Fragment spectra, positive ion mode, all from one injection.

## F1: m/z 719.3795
204.0868 : 100 [C8H14NO5+];
126.0550 : 80 [C6H8NO2+];
84.0446 : 19 [C4H6NO+];
138.0550 : 16 [C7H8NO2+];
168.0655 : 8 [C8H10NO3+];
205.0901 : 7;
181.0497 : 6 [C9H9O4+];
186.0760 : 6 [C8H12NO4+];
144.0658 : 4 [C6H10NO3+]
Call: Ion formula probably C34H59N2O12S+. Observed at 2.7 min.

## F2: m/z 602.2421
148.0039 : 100;
215.1280 : 79 [C11H19O4+];
486.2652 : 35;
89.0598 : 33 [C4H9O2+];
133.0860 : 17 [C6H13O3+];
504.2745 : 15 [C26H43NNaO5S+ (H2O4S lost)];
125.0961 : 13 [C8H13O+];
259.1536 : 12;
109.1012 : 11 [C8H13+];
303.1790 : 9;
487.2693 : 9;
216.1318 : 9;
95.0857 : 7 [C7H11+];
97.1014 : 7 [C7H13+];
81.0702 : 6 [C6H9+];
93.0701 : 6 [C7H9+];
127.1119 : 6 [C8H15O+];
123.0803 : 6 [C8H11O+];
107.0854 : 6 [C8H11+];
135.1171 : 5 [C10H15+];
99.0443 : 5 [C5H7O2+];
133.1011 : 5 [C10H13+];
143.1069 : 5 [C8H15O2+];
126.0221 : 5 [C2H8NO3S+];
109.0648 : 5 [C7H9O+];
151.1115 : 5 [C10H15O+];
121.1011 : 5 [C9H13+];
123.1168 : 5 [C9H15+];
361.2509 : 5;
67.0546 : 4 [C5H7+];
505.2793 : 4;
177.1122 : 4 [C8H17O4+];
119.0857 : 4 [C9H11+];
147.1168 : 4 [C11H15+];
197.1537 : 4 [C12H21O2+];
83.0856 : 4 [C6H11+]
Call: [M+Na]+ of C26H45NO9S2; probably taurodeoxycholic acid 3-sulfate, CC(CCC(=O)NCCS(=O)(=O)O)C1CCC2C3CCC4CC(OS(=O)(=O)O)CCC4(C)C3CC(O)C12C or a near isomer. Observed at 2.7 min.

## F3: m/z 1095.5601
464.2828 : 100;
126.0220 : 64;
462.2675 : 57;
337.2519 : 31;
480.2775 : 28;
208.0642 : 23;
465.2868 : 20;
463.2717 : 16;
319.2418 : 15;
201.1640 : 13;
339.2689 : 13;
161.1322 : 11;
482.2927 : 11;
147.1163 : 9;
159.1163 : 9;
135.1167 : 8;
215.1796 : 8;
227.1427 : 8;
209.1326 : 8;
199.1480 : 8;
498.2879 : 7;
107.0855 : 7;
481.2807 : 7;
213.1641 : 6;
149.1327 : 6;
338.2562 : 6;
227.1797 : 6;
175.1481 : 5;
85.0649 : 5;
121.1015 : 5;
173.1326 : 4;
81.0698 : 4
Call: Small ions: 161.1322 C12H17+, 149.1327 C11H17+, 135.1167 C10H15+, 107.0855 C8H11+. Observed at 2.7 min.

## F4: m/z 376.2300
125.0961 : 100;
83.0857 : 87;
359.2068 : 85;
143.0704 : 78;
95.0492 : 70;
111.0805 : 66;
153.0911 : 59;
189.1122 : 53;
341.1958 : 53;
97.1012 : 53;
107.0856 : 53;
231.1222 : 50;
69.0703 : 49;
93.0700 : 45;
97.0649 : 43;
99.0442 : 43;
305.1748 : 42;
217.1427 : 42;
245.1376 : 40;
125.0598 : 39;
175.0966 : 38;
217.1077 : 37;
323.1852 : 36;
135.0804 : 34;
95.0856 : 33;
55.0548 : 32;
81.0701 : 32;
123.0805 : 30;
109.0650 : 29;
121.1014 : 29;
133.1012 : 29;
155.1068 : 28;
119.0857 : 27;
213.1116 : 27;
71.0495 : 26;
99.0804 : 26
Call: Small ions: 133.1012 C10H13+, 121.1014 C9H13+, 119.0857 C9H11+, 107.0856 C8H11+, 97.1012 C7H13+, 95.0856 C7H11+, 93.0700 C7H9+, 83.0857 C6H11+, 81.0701 C6H9+, 69.0703 C5H9+, 55.0548 C4H7+. Formula candidates: C16H35NNaO7+ 0.08. Observed at 2.6 min.

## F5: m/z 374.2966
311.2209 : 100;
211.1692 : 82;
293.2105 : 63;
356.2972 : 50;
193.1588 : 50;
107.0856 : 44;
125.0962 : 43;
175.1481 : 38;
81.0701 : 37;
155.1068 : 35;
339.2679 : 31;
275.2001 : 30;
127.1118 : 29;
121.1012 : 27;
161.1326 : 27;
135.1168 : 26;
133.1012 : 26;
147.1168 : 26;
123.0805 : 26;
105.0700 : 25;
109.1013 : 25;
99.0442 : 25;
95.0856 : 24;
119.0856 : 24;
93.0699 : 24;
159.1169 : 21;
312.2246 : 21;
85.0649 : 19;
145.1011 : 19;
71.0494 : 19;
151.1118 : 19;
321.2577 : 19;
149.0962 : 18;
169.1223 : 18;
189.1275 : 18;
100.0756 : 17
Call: Small ions: 161.1326 C12H17+, 159.1169 C12H15+, 147.1168 C11H15+, 145.1011 C11H13+, 135.1168 C10H15+, 133.1012 C10H13+, 121.1012 C9H13+, 119.0856 C9H11+, 109.1013 C8H13+, 107.0856 C8H11+, 105.0700 C8H9+, 95.0856 C7H11+, 93.0699 C7H9+, 81.0701 C6H9+. Observed at 2.7 min.

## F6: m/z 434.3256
213.1121 : 100 [C11H17O4+];
123.0805 : 68 [C8H11O+];
380.2950 : 62 [C26H38NO+ (3 H2O lost)];
337.2523 : 61 [C24H33O+ (C2H11NO3 lost)];
399.2002 : 53;
231.1225 : 47;
175.0966 : 38 [C8H15O4+];
83.0857 : 35 [C6H11+];
243.1223 : 33;
95.0855 : 33 [C7H11+];
81.0701 : 30 [C6H9+];
107.0856 : 26 [C8H11+];
111.0805 : 25 [C7H11O+];
319.2419 : 25 [C24H31+ (C2H13NO4 lost)];
125.0961 : 23 [C8H13O+];
187.0964 : 22 [C9H15O4+];
381.2987 : 21;
227.1450 : 21;
151.0752 : 21 [C9H11O2+];
157.0860 : 21 [C8H13O3+];
89.0598 : 20;
209.1327 : 20 [C16H17+];
133.1010 : 20 [C10H13+];
109.1013 : 20 [C8H13+];
121.1011 : 18 [C9H13+];
145.1012 : 18 [C11H13+];
141.0910 : 18 [C8H13O2+];
159.1169 : 18 [C12H15+];
126.0912 : 16 [C7H12NO+];
93.0699 : 16 [C7H9+];
213.1640 : 16 [C16H21+];
119.0857 : 15 [C9H11+];
105.0701 : 15 [C8H9+];
338.2564 : 15;
85.0650 : 15 [C5H9O+];
199.1483 : 14 [C15H19+]
Call: Tentatively CC(CCC(=O)OCCN)C1CCC2C3C(O)CC4CC(O)CCC4(C)C3CC(O)C12C (C26H45NO5, [M+H-H2O]+). This scan alone may not settle the call. Observed at 2.7 min.
Structure candidates for C26H45NO5 [M+H-H2O]+, most likely first: CC(CCC(=O)OCCN)C1CCC2C3C(O)CC4CC(O)CCC4(C)C3CC(O)C12C 0.63 | other 0.37

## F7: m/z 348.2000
313.1640 : 100 [C16H25O6+ (H2O + NH3 lost)];
189.1122 : 73 [C9H17O4+ (C7H13NO3 lost)];
125.0962 : 55 [C8H13O+];
295.1536 : 49 [C16H23O5+ (2 H2O + NH3 lost)];
125.0598 : 48 [C7H9O2+];
97.1013 : 34 [C7H13+];
97.0649 : 24 [C6H9O+];
171.1017 : 20 [C9H15O3+ (C7H15NO4 lost)];
314.1675 : 20;
107.0856 : 19 [C8H11+];
81.0701 : 17 [C6H9+];
143.0703 : 16 [C7H11O3+];
277.1433 : 13 [C16H21O4+ (H9NO3 lost)];
95.0856 : 12 [C7H11+];
153.0911 : 12 [C9H13O2+ (C7H17NO5 lost)];
93.0700 : 11 [C7H9+];
157.0861 : 11 [C8H13O3+ (C8H17NO4 lost)];
83.0858 : 10 [C6H11+];
67.0547 : 10 [C5H7+];
109.1013 : 10 [C8H13+];
296.1573 : 10;
275.2002 : 9;
111.0805 : 9 [C7H11O+];
99.0442 : 9 [C5H7O2+];
135.0805 : 9 [C9H11O+];
107.0492 : 8 [C7H7O+];
121.1012 : 8 [C9H13+];
79.0544 : 8 [C6H7+];
283.1075 : 8;
99.0805 : 8 [C6H11O+];
143.1068 : 8 [C8H15O2+];
119.0856 : 8 [C9H11+];
123.0805 : 8 [C8H11O+];
55.0547 : 7 [C4H7+];
95.0493 : 7 [C6H7O+];
69.0703 : 7 [C5H9+]
Call: Ion formula probably C16H30NO7+. Observed at 2.6 min.

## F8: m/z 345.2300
125.0962 : 100 [C8H13O+];
123.0805 : 94 [C8H11O+];
141.0910 : 88 [C8H13O2+];
311.2213 : 87;
275.2003 : 85;
89.0598 : 82 [C4H9O2+];
291.1952 : 75 [C18H27O3+ (3 H2O lost)];
155.1067 : 69 [C9H15O2+ (C9H18O4 lost)];
95.0856 : 61 [C7H11+];
107.0856 : 60 [C8H11+];
225.1123 : 59;
293.1745 : 58 [C17H25O4+ (CH8O2 lost)];
311.1844 : 52 [C17H27O5+ (CH6O lost)];
83.0857 : 52 [C6H11+];
133.0859 : 52 [C6H13O3+];
81.0701 : 49 [C6H9+];
125.0598 : 46 [C7H9O2+];
93.0700 : 46 [C7H9+];
211.1691 : 45 [C13H23O2+ (C5H10O4 lost)];
143.1067 : 44 [C8H15O2+];
97.1013 : 43 [C7H13+];
99.0442 : 42 [C5H7O2+];
127.1118 : 42 [C8H15O+];
109.1013 : 42 [C8H13+];
121.1012 : 41 [C9H13+];
189.1277 : 40 [C13H17O+ (C5H16O5 lost)];
111.0805 : 38 [C7H11O+];
99.0805 : 38 [C6H11O+];
293.2106 : 38;
119.0855 : 38 [C9H11+];
309.1693 : 36;
67.0546 : 36 [C5H7+];
189.1120 : 34 [C9H17O4+ (C9H16O2 lost)];
209.1176 : 34;
71.0495 : 34 [C4H7O+];
149.0600 : 34 [C9H9O2+ (C9H24O4 lost)]
Call: Ion formula probably C18H33O6+. This ion alone may not settle the call. Observed at 2.7 min.

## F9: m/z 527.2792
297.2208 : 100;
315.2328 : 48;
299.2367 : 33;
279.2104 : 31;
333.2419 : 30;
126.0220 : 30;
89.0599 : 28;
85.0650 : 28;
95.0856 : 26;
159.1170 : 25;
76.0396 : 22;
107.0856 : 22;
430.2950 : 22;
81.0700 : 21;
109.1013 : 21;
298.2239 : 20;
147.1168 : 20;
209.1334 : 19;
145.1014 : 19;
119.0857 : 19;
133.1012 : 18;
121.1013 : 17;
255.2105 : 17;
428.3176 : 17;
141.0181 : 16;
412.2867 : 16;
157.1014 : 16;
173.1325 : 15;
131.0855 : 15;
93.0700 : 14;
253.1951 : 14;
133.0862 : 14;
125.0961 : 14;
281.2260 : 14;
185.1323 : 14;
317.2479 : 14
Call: Small ions: 173.1325 C13H17+, 159.1170 C12H15+, 157.1014 C12H13+, 147.1168 C11H15+, 145.1014 C11H13+, 133.1012 C10H13+, 131.0855 C10H11+, 121.1013 C9H13+, 119.0857 C9H11+, 109.1013 C8H13+, 107.0856 C8H11+, 95.0856 C7H11+, 93.0700 C7H9+, 89.0599 C4H9O2+, 81.0700 C6H9+, 76.0396 C2H6NO2+. Formula candidates: C26H43N2O7S+ 0.19. Observed at 2.6 min.

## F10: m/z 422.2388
227.1280 : 100 [C12H19O4+ (C7H17NO5 lost)];
213.1122 : 98 [C11H17O4+];
387.2014 : 87 [C19H31O8+ (H2O + NH3 lost)];
245.1384 : 57 [C12H21O5+ (C7H15NO4 lost)];
217.1073 : 51 [C10H17O5+];
269.1745 : 51 [C15H25O4+ (C4H11NO5 lost)];
229.1436 : 50 [C12H21O4+ (C7H15NO5 lost)];
83.0857 : 48 [C6H11+];
231.1227 : 45 [C11H19O5+ (C8H17NO4 lost)];
143.0703 : 44 [C7H11O3+];
189.1122 : 43 [C9H17O4+];
125.0961 : 43 [C8H13O+];
175.0967 : 41 [C8H15O4+];
111.0805 : 33 [C7H11O+];
199.0965 : 30 [C10H15O4+];
97.1013 : 24 [C7H13+];
109.1012 : 23 [C8H13+];
157.0862 : 22 [C8H13O3+];
81.0701 : 21 [C6H9+];
388.2050 : 21;
67.0546 : 21 [C5H7+];
69.0702 : 21 [C5H9+];
107.0856 : 19 [C8H11+];
173.1175 : 18 [C9H17O3+];
93.0700 : 17 [C7H9+];
228.1314 : 14;
149.1327 : 14 [C11H17+];
125.0598 : 14 [C7H9O2+];
95.0856 : 12 [C7H11+];
97.0649 : 12 [C6H9O+];
55.0548 : 12 [C4H7+];
214.1156 : 12;
369.1919 : 12 [C19H29O7+ (2 H2O + NH3 lost)];
161.0810 : 12 [C7H13O4+];
159.1170 : 11 [C12H15+];
177.1273 : 11 [C12H17O+]
Call: Ion formula probably C19H36NO9+. Observed at 2.8 min.

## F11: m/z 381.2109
95.0857 : 100 [C7H11+];
283.2419 : 51;
81.0701 : 41 [C6H9+];
93.0700 : 28 [C7H9+];
121.1012 : 28 [C9H13+];
107.0856 : 27 [C8H11+];
109.1013 : 22 [C8H13+];
105.0701 : 20 [C8H9+];
187.1481 : 20 [C14H19+ (C3H14O9 lost)];
133.1012 : 19 [C10H13+];
147.1170 : 19 [C11H15+];
119.0856 : 17 [C9H11+];
125.0963 : 16 [C8H13O+];
145.1012 : 16 [C11H13+];
159.1169 : 16 [C12H15+];
67.0547 : 16 [C5H7+];
149.1326 : 15 [C11H17+];
149.0598 : 15 [C9H9O2+];
175.1482 : 15 [C13H19+];
135.1168 : 14 [C10H15+];
160.0428 : 13;
203.1797 : 13 [C15H23+ (C2H10O9 lost)];
284.2449 : 12;
173.1327 : 12 [C13H17+];
127.1118 : 12 [C8H15O+];
189.1640 : 12 [C14H21+ (C3H12O9 lost)];
109.0649 : 12 [C7H9O+];
123.0805 : 11 [C8H11O+];
69.0703 : 11 [C5H9+];
201.1633 : 10 [C15H21+ (C2H12O9 lost)];
161.1324 : 10 [C12H17+];
79.0546 : 10 [C6H7+];
155.1064 : 10 [C9H15O2+];
193.1224 : 10 [C12H17O2+ (C5H16O7 lost)];
213.1644 : 9 [C16H21+ (CH12O9 lost)];
135.0807 : 9 [C9H11O+]
Call: Ion formula probably C17H33O9+. This ion alone may not settle the call. Observed at 2.8 min.

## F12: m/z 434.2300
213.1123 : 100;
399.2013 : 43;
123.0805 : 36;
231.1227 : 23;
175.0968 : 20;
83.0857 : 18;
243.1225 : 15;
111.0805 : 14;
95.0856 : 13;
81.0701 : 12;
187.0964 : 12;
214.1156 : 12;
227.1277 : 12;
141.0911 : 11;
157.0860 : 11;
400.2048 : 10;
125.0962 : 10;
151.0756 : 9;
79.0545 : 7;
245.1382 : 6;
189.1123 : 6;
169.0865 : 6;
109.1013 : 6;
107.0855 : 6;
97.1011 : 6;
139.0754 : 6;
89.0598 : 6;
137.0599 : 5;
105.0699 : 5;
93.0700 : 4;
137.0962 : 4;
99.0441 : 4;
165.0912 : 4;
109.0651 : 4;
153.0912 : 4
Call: Small ions: 109.1013 C8H13+, 107.0855 C8H11+, 97.1011 C7H13+, 95.0856 C7H11+, 89.0598 C4H9O2+, 83.0857 C6H11+, 81.0701 C6H9+, 79.0545 C6H7+. Observed at 2.8 min.

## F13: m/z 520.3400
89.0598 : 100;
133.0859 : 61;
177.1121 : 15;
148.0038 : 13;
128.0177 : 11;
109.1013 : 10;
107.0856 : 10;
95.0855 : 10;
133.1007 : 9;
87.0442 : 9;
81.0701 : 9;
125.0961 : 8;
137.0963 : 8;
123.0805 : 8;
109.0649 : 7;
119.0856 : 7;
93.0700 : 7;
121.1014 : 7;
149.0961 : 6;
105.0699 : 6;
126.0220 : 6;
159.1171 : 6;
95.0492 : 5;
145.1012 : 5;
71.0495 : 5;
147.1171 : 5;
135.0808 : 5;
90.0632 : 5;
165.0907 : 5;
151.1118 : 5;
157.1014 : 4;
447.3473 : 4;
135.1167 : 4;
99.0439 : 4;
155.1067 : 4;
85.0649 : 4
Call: Small ions: 159.1171 C12H15+, 147.1171 C11H15+, 145.1012 C11H13+, 133.1007 C10H13+, 121.1014 C9H13+, 119.0856 C9H11+, 109.1013 C8H13+, 107.0856 C8H11+, 105.0699 C8H9+, 95.0855 C7H11+, 93.0700 C7H9+, 89.0598 C4H9O2+, 87.0442 C4H7O2+, 81.0701 C6H9+. Formula candidates: C26H51NO7P+ 0.35. Observed at 2.7 min.

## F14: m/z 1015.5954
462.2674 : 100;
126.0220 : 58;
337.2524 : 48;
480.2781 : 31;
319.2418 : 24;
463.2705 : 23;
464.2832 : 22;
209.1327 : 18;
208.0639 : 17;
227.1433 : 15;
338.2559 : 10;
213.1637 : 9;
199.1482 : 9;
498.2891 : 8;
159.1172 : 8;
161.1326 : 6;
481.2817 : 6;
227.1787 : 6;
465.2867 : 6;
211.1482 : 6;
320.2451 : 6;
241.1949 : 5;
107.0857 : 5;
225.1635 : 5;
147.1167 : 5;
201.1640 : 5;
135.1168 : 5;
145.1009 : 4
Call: Small ions: 161.1326 C12H17+, 159.1172 C12H15+. Observed at 2.8 min.

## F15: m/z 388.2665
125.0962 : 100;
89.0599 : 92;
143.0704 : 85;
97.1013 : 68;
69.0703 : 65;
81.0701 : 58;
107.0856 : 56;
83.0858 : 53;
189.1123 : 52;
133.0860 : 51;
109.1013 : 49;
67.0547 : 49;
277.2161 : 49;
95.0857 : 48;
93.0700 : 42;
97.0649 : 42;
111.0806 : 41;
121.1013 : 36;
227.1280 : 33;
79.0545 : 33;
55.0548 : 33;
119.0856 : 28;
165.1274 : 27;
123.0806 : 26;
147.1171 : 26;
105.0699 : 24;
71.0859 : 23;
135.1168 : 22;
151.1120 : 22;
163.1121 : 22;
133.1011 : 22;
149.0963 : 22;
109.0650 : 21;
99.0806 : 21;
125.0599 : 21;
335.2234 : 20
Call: Small ions: 147.1171 C11H15+, 135.1168 C10H15+, 133.1011 C10H13+, 121.1013 C9H13+, 119.0856 C9H11+, 109.1013 C8H13+, 107.0856 C8H11+, 105.0699 C8H9+, 97.1013 C7H13+, 95.0857 C7H11+, 93.0700 C7H9+, 89.0599 C4H9O2+, 83.0858 C6H11+, 81.0701 C6H9+, 79.0545 C6H7+, 71.0859 C5H11+, 69.0703 C5H9+, 67.0547 C5H7+, 55.0548 C4H7+. Formula candidates: C20H38NO6+ 0.33. Observed at 2.8 min.

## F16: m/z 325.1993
306.2059 : 100;
289.1794 : 82 [C18H25O3+ (2 H2O lost)];
99.0441 : 63 [C5H7O2+];
183.1017 : 62 [C10H15O3+ (C8H14O2 lost)];
123.0804 : 55 [C8H11O+];
95.0857 : 44 [C7H11+];
307.1898 : 44 [C18H27O4+ (H2O lost)];
113.0597 : 44 [C6H9O2+];
71.0495 : 42 [C4H7O+];
125.0962 : 41 [C8H13O+];
135.0805 : 40 [C9H11O+ (C9H18O4 lost)];
109.0649 : 38 [C7H9O+];
153.0912 : 38 [C9H13O2+ (C9H16O3 lost)];
81.0701 : 36 [C6H9+];
119.0855 : 35 [C9H11+];
93.0700 : 35 [C7H9+];
107.0856 : 34 [C8H11+];
149.0962 : 32 [C10H13O+ (C8H16O4 lost)];
85.0286 : 31 [C4H5O2+];
121.0649 : 30 [C8H9O+];
111.0804 : 29 [C7H11O+];
133.1011 : 29 [C10H13+ (C8H16O5 lost)];
165.0912 : 29 [C10H13O2+ (C8H16O3 lost)];
127.0755 : 29 [C7H11O2+ (C11H18O3 lost)];
109.1013 : 28 [C8H13+];
95.0493 : 28 [C6H7O+];
97.0649 : 27 [C6H9O+];
137.0963 : 25 [C9H13O+ (C9H16O4 lost)];
271.1695 : 25 [C18H23O2+ (3 H2O lost)];
105.0699 : 25 [C8H9+];
99.0805 : 23 [C6H11O+];
79.0544 : 23 [C6H7+];
85.0650 : 23 [C5H9O+];
125.0598 : 23 [C7H9O2+];
121.1012 : 23 [C9H13+];
97.1012 : 22 [C7H13+]
Call: Ion formula probably C18H29O5+. This scan alone may not settle the call. Observed at 2.7 min.

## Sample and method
Organism: Homo sapiens
Instrument: Q Exactive
Time: day 3
Material: feces
Extract: ethanol-water (9:1)
Method: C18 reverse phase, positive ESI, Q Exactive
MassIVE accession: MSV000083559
